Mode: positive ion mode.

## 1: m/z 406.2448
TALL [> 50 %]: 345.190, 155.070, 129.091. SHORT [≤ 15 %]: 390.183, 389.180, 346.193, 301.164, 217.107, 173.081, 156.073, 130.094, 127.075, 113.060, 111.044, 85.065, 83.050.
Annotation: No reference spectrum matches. Formula candidates: C19H36NO8+ 0.25. It comes off at 345 s.

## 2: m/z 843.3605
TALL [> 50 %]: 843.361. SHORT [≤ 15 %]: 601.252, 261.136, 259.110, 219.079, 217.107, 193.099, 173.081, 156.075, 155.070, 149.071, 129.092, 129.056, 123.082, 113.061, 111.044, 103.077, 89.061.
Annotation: Ion C38H60NaO19+, likely [M+Na]+ of C38H60O19; structure open. Another ion of the same compound would help confirm this. Confidence 0.76. It comes off at 336 s.
Peaks:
89.061 = C4H9O2+
103.077 = C5H11O2+
111.044 = C6H7O2+
113.061 = C6H9O2+
123.082 = C8H11O+
129.056 = C6H9O3+
129.092 = C7H13O2+
173.081 = C8H13O4+
261.136 = C12H21O6+
843.361 = C38H60NaO19+ precursor

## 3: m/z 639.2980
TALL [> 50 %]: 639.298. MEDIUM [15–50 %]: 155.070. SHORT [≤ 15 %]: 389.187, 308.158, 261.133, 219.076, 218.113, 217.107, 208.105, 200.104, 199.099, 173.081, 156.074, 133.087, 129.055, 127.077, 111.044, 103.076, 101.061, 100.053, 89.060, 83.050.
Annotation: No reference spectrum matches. Formula: undetermined. Low-mass fragments fit 101.061 C5H9O2+, 89.060 C4H9O2+. Often a marker: 89.060 (polyethylene glycol unit); isomers are possible. It comes off at 346 s.

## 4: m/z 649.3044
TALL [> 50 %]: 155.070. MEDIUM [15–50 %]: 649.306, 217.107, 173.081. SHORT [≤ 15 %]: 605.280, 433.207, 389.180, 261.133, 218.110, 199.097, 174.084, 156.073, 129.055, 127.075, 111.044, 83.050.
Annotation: Best ion formula, uncertain: C30H49O15+. Confidence 0.66. It comes off at 331 s.
Peaks:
83.050 = C5H7O+
111.044 = C6H7O2+
127.075 = C7H11O2+
129.055 = C6H9O3+
173.081 = C8H13O4+
217.107 = C10H17O5+
389.180 = C18H29O9+
605.280 = C28H45O14+
649.306 = C30H49O15+ precursor
Possible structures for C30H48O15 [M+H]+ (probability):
O=C1CCCCC(=O)OCCOCCOC(=O)CCCCC(=O)OCCOCCOC(=O)CCCCC(=O)OCCOCCO1 (in silico), p=0.22
none of these, p=0.78

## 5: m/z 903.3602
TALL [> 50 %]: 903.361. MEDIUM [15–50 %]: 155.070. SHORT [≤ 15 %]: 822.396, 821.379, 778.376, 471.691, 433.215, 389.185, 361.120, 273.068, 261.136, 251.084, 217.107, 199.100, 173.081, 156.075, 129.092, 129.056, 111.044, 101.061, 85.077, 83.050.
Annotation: Ion C40H64KO20+, likely [M+K]+ of C40H64O20; structure open. Another ion of the same compound would help confirm this. Confidence 0.80. It comes off at 332 s.
Peaks:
83.050 = C5H7O+
111.044 = C6H7O2+
173.081 = C8H13O4+
217.107 = C10H17O5+
389.185 = C24H30KO2+
903.361 = C40H64KO20+ precursor

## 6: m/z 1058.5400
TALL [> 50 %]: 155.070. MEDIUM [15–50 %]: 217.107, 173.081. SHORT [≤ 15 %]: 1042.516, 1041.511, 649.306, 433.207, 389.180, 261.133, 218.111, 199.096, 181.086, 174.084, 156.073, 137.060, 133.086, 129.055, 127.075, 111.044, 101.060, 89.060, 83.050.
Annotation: Best ion formula, uncertain: C48H84NO24+. Confidence 0.53. It comes off at 331 s.
Peaks:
83.050 = C5H7O+
89.060 = C4H9O2+
111.044 = C6H7O2+
127.075 = C7H11O2+
129.055 = C6H9O3+
137.060 = C8H9O2+
173.081 = C8H13O4+
199.096 = C10H15O4+
217.107 = C10H17O5+
261.133 = C12H21O6+
389.180 = C18H29O9+
433.207 = C20H33O10+
1041.511 = C48H81O24+

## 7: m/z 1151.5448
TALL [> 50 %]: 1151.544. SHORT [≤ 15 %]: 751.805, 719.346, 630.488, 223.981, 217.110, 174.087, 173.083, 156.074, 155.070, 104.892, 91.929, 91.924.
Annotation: Ion C52H88NaO26+, likely [2M+Na]+ of C26H44O13; structure open. Class: Carboxylic acids and derivatives. Another ion of the same compound would help confirm this. Confidence 0.79. It comes off at 331 s.
Peaks:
173.083 = C8H13O4+
1151.544 = C52H88NaO26+ precursor

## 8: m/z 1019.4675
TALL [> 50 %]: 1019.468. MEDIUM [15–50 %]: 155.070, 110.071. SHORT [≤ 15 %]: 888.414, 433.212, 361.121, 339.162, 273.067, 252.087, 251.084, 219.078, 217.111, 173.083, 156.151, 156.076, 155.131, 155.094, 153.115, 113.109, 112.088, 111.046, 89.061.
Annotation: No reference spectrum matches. Formula: undetermined. Low-mass fragments fit 113.109 C6H13N2+, 111.046 C6H7O2+, 89.061 C4H9O2+. It comes off at 333 s.

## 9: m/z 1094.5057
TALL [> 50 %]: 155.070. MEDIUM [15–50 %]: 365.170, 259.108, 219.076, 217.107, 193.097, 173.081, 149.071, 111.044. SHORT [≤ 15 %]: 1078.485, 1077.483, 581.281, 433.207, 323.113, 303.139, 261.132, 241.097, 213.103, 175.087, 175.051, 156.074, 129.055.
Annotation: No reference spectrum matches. Formula: undetermined. Losses from the precursor: NH3 to 1077.483. It comes off at 340 s.

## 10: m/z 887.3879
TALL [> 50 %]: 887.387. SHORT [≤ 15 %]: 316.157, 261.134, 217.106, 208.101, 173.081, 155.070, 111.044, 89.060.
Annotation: Ion C40H64NaO20+, likely [M+Na]+ of C40H64O20; structure open. Another ion of the same compound would help confirm this. Confidence 0.85. It comes off at 346 s.
Peaks:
89.060 = C4H9O2+
111.044 = C6H7O2+
173.081 = C8H13O4+
887.387 = C40H64NaO20+ precursor

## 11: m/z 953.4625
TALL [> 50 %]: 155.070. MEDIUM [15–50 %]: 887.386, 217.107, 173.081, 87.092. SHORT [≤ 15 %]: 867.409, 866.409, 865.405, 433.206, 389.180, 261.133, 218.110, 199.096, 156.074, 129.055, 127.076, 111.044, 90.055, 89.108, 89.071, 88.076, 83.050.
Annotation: Best ion formula, uncertain: C44H73O22+. Another ion of the same compound would help confirm this. Confidence 0.72. It comes off at 332 s.
Peaks:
83.050 = C5H7O+
111.044 = C6H7O2+
129.055 = C6H9O3+
173.081 = C8H13O4+
217.107 = C10H17O5+
389.180 = C18H29O9+
433.206 = C20H33O10+
865.405 = C40H65O20+
887.386 = C42H63O20+

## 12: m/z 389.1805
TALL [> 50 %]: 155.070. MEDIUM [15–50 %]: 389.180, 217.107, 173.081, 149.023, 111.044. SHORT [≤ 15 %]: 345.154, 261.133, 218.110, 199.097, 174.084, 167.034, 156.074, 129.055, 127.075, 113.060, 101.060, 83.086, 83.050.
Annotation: [M+H]+ of C18H28O9; best candidate, uncertain: 1,4,7,14,17-pentaoxacyclotricosane-8,13,18,23-tetrone, O=C1CCCCC(=O)OCCOC(=O)CCCCC(=O)OCCOCCO1. Confidence 0.65. It comes off at 338 s.
Peaks:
83.050 = C5H7O+
101.060 = C5H9O2+
111.044 = C6H7O2+
127.075 = C7H11O2+
129.055 = C6H9O3+
149.023 = C8H5O3+
173.081 = C8H13O4+
217.107 = C10H17O5+
261.133 = C12H21O6+
345.154 = C16H25O8+
389.180 = C18H29O9+ precursor
Possible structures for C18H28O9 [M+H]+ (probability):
1,4,7,14,17-pentaoxacyclotricosane-8,13,18,23-tetrone, O=C1CCCCC(=O)OCCOC(=O)CCCCC(=O)OCCOCCO1, p=0.65
none of these, p=0.35

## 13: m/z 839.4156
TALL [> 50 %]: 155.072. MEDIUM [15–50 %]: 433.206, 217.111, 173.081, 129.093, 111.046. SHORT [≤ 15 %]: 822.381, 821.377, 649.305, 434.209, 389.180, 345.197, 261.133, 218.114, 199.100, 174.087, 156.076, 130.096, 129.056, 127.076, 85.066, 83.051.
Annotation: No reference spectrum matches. Formula: undetermined. Low-mass fragments fit 129.093 C7H13O2+, 111.046 C6H7O2+, 83.051 C5H7O+. It comes off at 336 s.

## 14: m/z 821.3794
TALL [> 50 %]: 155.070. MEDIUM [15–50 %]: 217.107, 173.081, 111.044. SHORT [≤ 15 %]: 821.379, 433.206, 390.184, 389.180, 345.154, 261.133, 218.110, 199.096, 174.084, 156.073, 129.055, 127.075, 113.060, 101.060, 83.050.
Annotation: Best ion formula, uncertain: C38H61O19+. Confidence 0.58. It comes off at 330 s.
Peaks:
83.050 = C5H7O+
111.044 = C6H7O2+
127.075 = C7H11O2+
173.081 = C8H13O4+
217.107 = C10H17O5+
389.180 = C18H29O9+
821.379 = C38H61O19+ precursor
Possible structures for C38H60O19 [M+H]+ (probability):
O=C1CCCCC(=O)OCCOCCOC(=O)CCCCC(=O)OCCOC(=O)CCCCC(=O)OCCOCCOC(=O)CCCCC(=O)OCCOCCO1 (in silico), p=0.18
none of these, p=0.82

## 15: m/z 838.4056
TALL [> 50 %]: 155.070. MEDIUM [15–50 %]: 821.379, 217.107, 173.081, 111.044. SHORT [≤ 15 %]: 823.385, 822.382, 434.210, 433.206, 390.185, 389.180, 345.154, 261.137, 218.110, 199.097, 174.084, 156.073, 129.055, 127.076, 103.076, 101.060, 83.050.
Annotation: Ion C38H64NO19+, likely [M+NH4]+ of C38H60O19; structure open. Confidence 0.89. It comes off at 342 s.
Peaks:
83.050 = C5H7O+
111.044 = C6H7O2+
129.055 = C6H9O3+
173.081 = C8H13O4+
199.097 = C10H15O4+
217.107 = C10H17O5+
389.180 = C18H29O9+
433.206 = C20H33O10+
821.379 = C38H61O19+
822.382 = C37H60NO19+

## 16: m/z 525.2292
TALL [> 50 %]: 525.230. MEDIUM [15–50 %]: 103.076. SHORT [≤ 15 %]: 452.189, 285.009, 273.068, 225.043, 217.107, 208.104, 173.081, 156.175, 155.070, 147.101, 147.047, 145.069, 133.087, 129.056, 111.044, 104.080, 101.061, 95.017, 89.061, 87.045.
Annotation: Ion C24H38NaO11+, likely [M+Na]+ of C24H38O11; structure open. Another ion of the same compound would help confirm this. Confidence 0.80. It comes off at 344 s.
Peaks:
87.045 = C4H7O2+
89.061 = C4H9O2+
103.076 = C5H11O2+
111.044 = C6H7O2+
129.056 = C6H9O3+
147.101 = C7H15O3+
173.081 = C8H13O4+
525.230 = C24H38NaO11+ precursor

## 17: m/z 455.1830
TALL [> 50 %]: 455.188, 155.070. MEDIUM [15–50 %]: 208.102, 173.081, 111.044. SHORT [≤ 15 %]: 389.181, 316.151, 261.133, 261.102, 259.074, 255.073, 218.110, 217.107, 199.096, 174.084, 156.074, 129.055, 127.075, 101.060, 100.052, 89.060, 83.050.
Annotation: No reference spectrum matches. Formula candidates: C24H27N2O7+ 0.11. It comes off at 332 s.

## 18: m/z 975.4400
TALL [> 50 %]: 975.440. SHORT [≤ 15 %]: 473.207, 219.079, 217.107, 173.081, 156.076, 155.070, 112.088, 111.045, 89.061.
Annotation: Best ion formula, uncertain: C44H72NaO22+. Another ion of the same compound would help confirm this. Confidence 0.63. It comes off at 338 s.
Peaks:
89.061 = C4H9O2+
111.045 = C6H7O2+
173.081 = C8H13O4+
975.440 = C44H72NaO22+ precursor

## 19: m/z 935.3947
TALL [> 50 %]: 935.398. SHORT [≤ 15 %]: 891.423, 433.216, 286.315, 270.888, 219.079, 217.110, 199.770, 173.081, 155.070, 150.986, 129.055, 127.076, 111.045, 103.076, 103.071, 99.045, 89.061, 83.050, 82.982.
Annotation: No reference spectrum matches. Formula: undetermined. Low-mass fragments fit 111.045 C6H7O2+, 89.061 C4H9O2+. It comes off at 343 s.

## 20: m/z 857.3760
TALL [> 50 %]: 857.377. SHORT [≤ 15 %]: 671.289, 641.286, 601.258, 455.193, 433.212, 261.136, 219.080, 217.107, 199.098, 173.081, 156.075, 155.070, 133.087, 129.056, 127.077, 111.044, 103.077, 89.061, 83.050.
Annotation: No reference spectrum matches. Formula: undetermined. Low-mass fragments fit 103.077 C5H11O2+, 89.061 C4H9O2+. It comes off at 343 s.

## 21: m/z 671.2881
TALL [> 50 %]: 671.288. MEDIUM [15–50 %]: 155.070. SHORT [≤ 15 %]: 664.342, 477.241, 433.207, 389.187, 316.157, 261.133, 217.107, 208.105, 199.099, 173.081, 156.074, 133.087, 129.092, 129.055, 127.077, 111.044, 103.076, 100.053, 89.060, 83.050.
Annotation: Ion C30H48NaO15+, likely [M+Na]+ of C30H48O15; structure open. Class: Carboxylic acids and derivatives. Another ion of the same compound would help confirm this. Confidence 0.89. It comes off at 332 s.
Peaks:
83.050 = C5H7O+
89.060 = C4H9O2+
103.076 = C5H11O2+
111.044 = C6H7O2+
127.077 = C7H11O2+
129.055 = C6H9O3+
129.092 = C7H13O2+
173.081 = C8H13O4+
671.288 = C30H48NaO15+ precursor

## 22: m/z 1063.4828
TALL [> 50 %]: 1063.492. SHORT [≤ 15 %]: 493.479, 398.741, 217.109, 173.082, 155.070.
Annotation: Best ion formula, uncertain: C48H80NaO24+. Another ion of the same compound would help confirm this. Confidence 0.62. It comes off at 331 s.
Peaks:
173.082 = C8H13O4+
217.109 = C10H17O5+
1063.492 = C48H80NaO24+ precursor

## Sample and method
Organism: Homo sapiens
MS platform: Q Exactive
Preparation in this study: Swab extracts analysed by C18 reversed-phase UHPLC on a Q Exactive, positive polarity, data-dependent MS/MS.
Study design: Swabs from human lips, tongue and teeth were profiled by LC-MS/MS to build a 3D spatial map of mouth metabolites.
Material: mouth swab
Method: C18 RP-UHPLC, Q Exactive, positive mode
Data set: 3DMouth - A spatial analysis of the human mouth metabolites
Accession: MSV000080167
